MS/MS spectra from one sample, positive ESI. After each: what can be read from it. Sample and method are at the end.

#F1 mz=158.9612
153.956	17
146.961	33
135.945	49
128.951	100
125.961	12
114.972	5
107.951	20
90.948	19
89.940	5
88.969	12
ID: Likely inorganic or metal-containing ion. Confidence 0.80. RT 2.2 min.

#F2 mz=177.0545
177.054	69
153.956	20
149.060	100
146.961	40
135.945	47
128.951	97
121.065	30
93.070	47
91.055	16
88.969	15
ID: Ion formula probably C10H9O3+. RT 2.3 min.

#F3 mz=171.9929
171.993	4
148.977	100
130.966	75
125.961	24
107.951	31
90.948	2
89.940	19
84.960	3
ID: Likely inorganic or metal-containing ion. Confidence 0.80. RT 2.2 min.

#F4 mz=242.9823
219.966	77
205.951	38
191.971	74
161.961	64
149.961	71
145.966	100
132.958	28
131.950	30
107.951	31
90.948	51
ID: Likely inorganic or metal-containing ion. Confidence 0.80. RT 2.1 min.

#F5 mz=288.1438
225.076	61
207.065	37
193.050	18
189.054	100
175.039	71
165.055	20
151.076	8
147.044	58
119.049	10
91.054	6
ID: Candidate ion formulas, none certain: C13H22NO6+ (score 0.90, explains 77%). Under C13H22NO6+: main product ions: 225.076 C11H13O5+, 207.065 C11H11O4+, 193.050 C10H9O4+, 189.054 C11H9O3+, 175.039 C10H7O3+, 151.076 C9H11O2+, 147.044 C9H7O2+, 119.049 C8H7O+, 91.054 C7H7+. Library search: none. RT 2.2 min.

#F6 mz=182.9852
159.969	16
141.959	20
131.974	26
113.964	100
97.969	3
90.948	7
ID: Likely inorganic or metal-containing ion. Confidence 0.80. RT 2.1 min.

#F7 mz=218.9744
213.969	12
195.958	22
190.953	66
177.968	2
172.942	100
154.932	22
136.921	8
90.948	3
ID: Likely inorganic or metal-containing ion. Confidence 0.80. RT 2.3 min.

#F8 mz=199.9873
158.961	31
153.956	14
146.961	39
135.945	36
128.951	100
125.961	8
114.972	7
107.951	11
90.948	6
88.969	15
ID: Likely inorganic or metal-containing ion. Confidence 0.80. RT 2.3 min.

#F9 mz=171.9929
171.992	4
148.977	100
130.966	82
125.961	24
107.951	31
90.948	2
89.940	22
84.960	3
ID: Likely inorganic or metal-containing ion. Confidence 0.80. RT 2.1 min.

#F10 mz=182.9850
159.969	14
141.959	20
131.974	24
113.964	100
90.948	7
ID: Likely inorganic or metal-containing ion. Confidence 0.80. RT 2.2 min.

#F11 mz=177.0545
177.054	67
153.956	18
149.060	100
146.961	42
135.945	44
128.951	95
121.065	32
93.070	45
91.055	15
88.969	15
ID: Ion formula probably C10H9O3+. RT 2.2 min.

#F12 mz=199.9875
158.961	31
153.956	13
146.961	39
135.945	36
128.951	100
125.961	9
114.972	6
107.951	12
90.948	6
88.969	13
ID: Likely inorganic or metal-containing ion. Confidence 0.80. RT 2.2 min.

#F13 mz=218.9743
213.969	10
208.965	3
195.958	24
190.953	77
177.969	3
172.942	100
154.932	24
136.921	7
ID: Likely inorganic or metal-containing ion. Confidence 0.80. RT 2.2 min.

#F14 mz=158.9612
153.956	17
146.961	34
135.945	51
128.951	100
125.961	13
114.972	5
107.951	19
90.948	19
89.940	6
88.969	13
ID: Likely inorganic or metal-containing ion. Confidence 0.80. RT 2.1 min.

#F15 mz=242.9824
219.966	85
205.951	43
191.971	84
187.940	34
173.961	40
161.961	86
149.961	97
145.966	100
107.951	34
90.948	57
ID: Likely inorganic or metal-containing ion. Confidence 0.80. RT 2.2 min.

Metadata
Source: Stachytarpheta cayennensis
Mass spectrometer: Q Exactive
This injection: extract: methanol-water (4:1); latitude and longitude as deposited: 21.62 N, 158.01 W; method: C18 reverse phase, positive mode, Q Exactive; material: plant
Study: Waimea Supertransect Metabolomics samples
